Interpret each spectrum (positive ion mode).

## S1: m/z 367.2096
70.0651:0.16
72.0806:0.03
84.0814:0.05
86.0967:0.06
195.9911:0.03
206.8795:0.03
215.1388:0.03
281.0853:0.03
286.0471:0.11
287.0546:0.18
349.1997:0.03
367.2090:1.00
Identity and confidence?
Losses from the precursor: H2O to 349.1997. Low-mass fragments fit 86.0967 C5H12N+, 72.0806 C4H10N+, 70.0651 C4H8N+. Often a marker: 86.0967 (leucine or isoleucine immonium), 70.0651 (proline immonium); isomers are possible. tR 625 s. Collision energy 30.

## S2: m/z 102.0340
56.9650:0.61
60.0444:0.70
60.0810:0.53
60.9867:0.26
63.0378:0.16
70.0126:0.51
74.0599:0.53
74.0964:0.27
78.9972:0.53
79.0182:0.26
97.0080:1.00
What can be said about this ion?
Not annotated. The spectrum may be mixed. tR 621 s. Collision energy 30.

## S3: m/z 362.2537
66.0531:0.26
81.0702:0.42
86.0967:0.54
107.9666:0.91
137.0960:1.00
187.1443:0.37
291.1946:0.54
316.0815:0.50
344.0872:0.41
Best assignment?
Best ion formula, uncertain: C18H36NO6+. tR 625 s. Collision energy 30.

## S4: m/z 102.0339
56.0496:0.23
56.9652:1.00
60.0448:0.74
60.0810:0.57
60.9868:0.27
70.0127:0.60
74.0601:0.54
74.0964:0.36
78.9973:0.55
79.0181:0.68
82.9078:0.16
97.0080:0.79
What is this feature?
Not annotated. The spectrum may be mixed. tR 640 s. Collision energy 30.

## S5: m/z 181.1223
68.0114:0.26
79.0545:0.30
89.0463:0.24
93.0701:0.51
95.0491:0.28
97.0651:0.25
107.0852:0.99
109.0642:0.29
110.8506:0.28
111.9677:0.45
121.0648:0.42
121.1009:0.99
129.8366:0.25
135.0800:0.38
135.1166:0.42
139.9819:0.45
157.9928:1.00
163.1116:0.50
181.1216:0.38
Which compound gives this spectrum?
Composition C11H17O2+; not identified further. Confidence 1.00. The spectrum may be mixed. tR 636 s. Collision energy 30.
Structure candidates for C11H16O2 [M+H]+, most likely first: Dihydroactinidiolide, CC1(C)CCCC2(C)OC(=O)C=C12 (0.39); 5-methylidene-6-pentylpyran-2-one, C=C1C=CC(=O)OC1CCCCC (0.09); none of these (0.52)
Annotated peaks: 79.0545 C6H7+ loss of C5H10O2; 93.0701 C7H9+ loss of C4H8O2; 95.0491 C6H7O+ loss of C5H10O; 97.0651 C6H9O+ loss of C5H8O; 107.0852 C8H11+ loss of C3H6O2; 109.0642 C7H9O+ loss of C4H8O; 121.0648 C8H9O+ loss of C3H8O; 121.1009 C9H13+ loss of C2H4O2; 135.0800 C9H11O+ loss of C2H6O; 135.1166 C10H15+ loss of CH2O2; 163.1116 C11H15O+ loss of H2O; 181.1216 C11H17O2+ precursor

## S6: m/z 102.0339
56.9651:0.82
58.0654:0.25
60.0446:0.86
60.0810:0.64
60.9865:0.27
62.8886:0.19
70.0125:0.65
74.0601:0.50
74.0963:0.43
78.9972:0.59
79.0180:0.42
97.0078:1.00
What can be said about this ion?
Unassigned. The spectrum may be mixed. tR 636 s. Collision energy 30.

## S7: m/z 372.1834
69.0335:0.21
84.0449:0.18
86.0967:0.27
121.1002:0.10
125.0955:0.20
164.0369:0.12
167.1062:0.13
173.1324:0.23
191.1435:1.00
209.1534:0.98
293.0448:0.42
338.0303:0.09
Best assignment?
Likely formula C18H29NO5S ([M+H]+, ion C18H30NO5S+). Class: Carboxylic acids and derivatives. Confidence 0.73. tR 635 s. Collision energy 30.
Annotated peaks: 69.0335 C4H5O+; 84.0449 C4H6NO+; 86.0967 C5H12N+; 125.0955 C8H13O+; 164.0369 C5H10NO3S+; 167.1062 C10H15O2+; 173.1324 C13H17+ loss of C5H13NO5S; 191.1435 C13H19O+ loss of C5H11NO4S; 209.1534 C13H21O2+ loss of C5H9NO3S

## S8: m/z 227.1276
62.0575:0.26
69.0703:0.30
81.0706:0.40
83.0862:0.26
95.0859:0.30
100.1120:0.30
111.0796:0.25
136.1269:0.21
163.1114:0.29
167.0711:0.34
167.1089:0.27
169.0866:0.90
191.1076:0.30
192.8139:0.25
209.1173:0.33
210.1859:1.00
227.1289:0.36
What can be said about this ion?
Best ion formula, uncertain: C12H19O4+. Confidence 0.79. tR 638 s. Collision energy 30.
Structure candidates for C12H18O4 [M+H]+, most likely first: 4-hexyl-3,3a,4,6a-tetrahydrofuro[2,3-c]furan-2,6-dione, CCCCCCC1OC(=O)C2OC(=O)CC12 (0.11); none of these (0.89)
Annotated peaks: 69.0703 C5H9+ loss of C7H10O4; 81.0706 C6H9+ loss of C6H10O4; 83.0862 C6H11+ loss of C6H8O4; 95.0859 C7H11+ loss of C5H8O4; 111.0796 C7H11O+ loss of C5H8O3; 163.1114 C11H15O+ loss of CH2O2 + H2O; 167.0711 C9H11O3+ loss of C3H8O; 169.0866 C9H13O3+ loss of C3H6O; 191.1076 C12H15O2+ loss of 2 H2O; 209.1173 C12H17O3+ loss of H2O; 227.1289 C12H19O4+ precursor

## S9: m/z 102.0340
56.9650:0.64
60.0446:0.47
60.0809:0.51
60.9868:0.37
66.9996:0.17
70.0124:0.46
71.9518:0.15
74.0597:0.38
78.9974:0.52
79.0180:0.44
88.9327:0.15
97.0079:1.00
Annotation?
Not annotated. The spectrum may be mixed. tR 626 s. Collision energy 30.

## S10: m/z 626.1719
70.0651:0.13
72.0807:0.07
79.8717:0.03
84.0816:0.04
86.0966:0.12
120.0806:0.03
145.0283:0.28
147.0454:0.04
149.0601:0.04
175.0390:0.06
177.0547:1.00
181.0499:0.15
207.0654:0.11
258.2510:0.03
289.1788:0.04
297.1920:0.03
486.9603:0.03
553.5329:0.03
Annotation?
Likely formula C27H28O16 ([M+NH4]+, ion C27H32NO16+). Confidence 0.74. The spectrum may be mixed. tR 627 s. Collision energy 30.
Annotated peaks: 145.0283 C9H5O2+; 175.0390 C10H7O3+; 177.0547 C10H9O3+; 181.0499 C9H9O4+; 207.0654 C11H11O4+

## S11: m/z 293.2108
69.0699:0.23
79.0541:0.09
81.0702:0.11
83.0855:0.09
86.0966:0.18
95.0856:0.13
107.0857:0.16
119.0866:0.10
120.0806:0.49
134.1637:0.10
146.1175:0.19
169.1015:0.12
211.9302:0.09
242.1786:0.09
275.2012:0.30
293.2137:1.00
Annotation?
Losses from the precursor: H2O to 275.2012. Low-mass fragments fit 107.0857 C8H11+, 95.0856 C7H11+, 86.0966 C5H12N+, 83.0855 C6H11+, 81.0702 C6H9+, 79.0541 C6H7+, 69.0699 C5H9+. Often a marker: 86.0966 (leucine or isoleucine immonium); isomers are possible. tR 637 s. Collision energy 30.

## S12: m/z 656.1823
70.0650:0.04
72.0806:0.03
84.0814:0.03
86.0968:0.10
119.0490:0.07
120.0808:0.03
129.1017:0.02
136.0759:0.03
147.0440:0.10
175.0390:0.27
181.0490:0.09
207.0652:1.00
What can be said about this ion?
Likely formula C28H30O17 ([M+NH4]+, ion C28H34NO17+). Class: Organooxygen compounds. Confidence 0.75. tR 642 s. Collision energy 30.
Annotated peaks: 119.0490 C8H7O+; 147.0440 C9H7O2+; 175.0390 C10H7O3+; 181.0490 C9H9O4+; 207.0652 C11H11O4+

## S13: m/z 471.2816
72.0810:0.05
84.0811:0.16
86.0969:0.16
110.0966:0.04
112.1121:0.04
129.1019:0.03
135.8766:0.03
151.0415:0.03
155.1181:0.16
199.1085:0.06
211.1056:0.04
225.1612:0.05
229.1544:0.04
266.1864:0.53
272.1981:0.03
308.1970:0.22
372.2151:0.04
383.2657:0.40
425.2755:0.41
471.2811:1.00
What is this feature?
Best ion formula, uncertain: C22H39N4O7+. Confidence 0.86. tR 626 s. Collision energy 30.
Annotated peaks: 72.0810 C4H10N+; 84.0811 C5H10N+; 86.0969 C5H12N+; 110.0966 C7H12N+; 112.1121 C7H14N+; 129.1019 C6H13N2O+; 155.1181 C8H15N2O+; 199.1085 C9H15N2O3+; 229.1544 C11H21N2O3+; 266.1864 C14H24N3O2+; 308.1970 C16H26N3O3+ loss of C6H13NO4; 383.2657 C19H35N4O4+ loss of C3H4O3; 425.2755 C21H37N4O5+ loss of CH2O2; 471.2811 C22H39N4O7+ precursor

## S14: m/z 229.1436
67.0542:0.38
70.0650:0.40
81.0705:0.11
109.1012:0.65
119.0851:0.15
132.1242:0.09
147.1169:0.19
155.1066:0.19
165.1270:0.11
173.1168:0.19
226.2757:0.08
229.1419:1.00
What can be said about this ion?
Losses from the precursor: CH2O2 + H2O to 165.1270. Low-mass fragments fit 155.1066 C9H15O2+, 109.1012 C8H13+, 81.0705 C6H9+, 70.0650 C4H8N+, 67.0542 C5H7+. Often a marker: 70.0650 (proline immonium); isomers are possible. tR 626 s. Collision energy 30.

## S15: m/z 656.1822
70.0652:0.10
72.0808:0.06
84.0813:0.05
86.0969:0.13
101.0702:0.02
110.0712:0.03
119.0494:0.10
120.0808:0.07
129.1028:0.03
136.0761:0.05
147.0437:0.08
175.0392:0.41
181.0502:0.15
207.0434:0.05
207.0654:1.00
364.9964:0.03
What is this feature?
Likely formula C28H30O17 ([M+NH4]+, ion C28H34NO17+). Class: Organooxygen compounds. Confidence 0.74. tR 624 s. Collision energy 30.
Annotated peaks: 119.0494 C8H7O+; 147.0437 C9H7O2+; 175.0392 C10H7O3+; 181.0502 C9H9O4+; 207.0654 C11H11O4+

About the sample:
Acquired on: Thermo Q Exactive Orbitrap
Study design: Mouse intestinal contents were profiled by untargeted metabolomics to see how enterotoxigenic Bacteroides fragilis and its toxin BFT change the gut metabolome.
Run type: pooled QC
This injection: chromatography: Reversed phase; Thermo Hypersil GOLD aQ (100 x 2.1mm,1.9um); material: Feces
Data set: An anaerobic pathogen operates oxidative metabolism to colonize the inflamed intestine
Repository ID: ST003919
